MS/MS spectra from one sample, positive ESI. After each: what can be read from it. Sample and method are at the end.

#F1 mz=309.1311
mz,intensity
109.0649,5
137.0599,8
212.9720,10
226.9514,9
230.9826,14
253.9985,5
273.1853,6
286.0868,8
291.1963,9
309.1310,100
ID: Small ions: 137.0599 C8H9O2+, 109.0649 C7H9O+. Retention time: 5.2 min.

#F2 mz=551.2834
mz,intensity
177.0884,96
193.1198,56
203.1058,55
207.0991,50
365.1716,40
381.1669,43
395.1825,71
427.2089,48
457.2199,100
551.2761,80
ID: Unknown. Retention time: 5.2 min.

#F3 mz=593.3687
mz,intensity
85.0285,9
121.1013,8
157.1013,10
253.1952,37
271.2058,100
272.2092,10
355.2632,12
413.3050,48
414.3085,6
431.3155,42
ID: Tentatively CC1C2C(CC3C4CC=C5CC(O)CCC5(C)C4CCC32C)OC12CCC(C)(COC1OC(CO)C(O)C(O)C1O)O2 or a related isomer (C33H52O9, [M+H]+). Likely class: Steroids and steroid derivatives. Retention time: 5.2 min.
Peak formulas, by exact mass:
m/z 85.0285 C4H5O2+
m/z 121.1013 C9H13+
m/z 157.1013 C12H13+
m/z 253.1952 C19H25+
m/z 271.2058 C19H27O+
m/z 355.2632 C24H35O2+
m/z 413.3050 C27H41O3+
m/z 431.3155 C27H43O4+

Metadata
MS platform: Q Exactive
Time: 3 weeks
Extract: ethyl acetate
Method: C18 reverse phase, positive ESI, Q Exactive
Material: fungal culture extract
Run type: medium control
Data set: Chemical and Genetic Fungal Diversity
MassIVE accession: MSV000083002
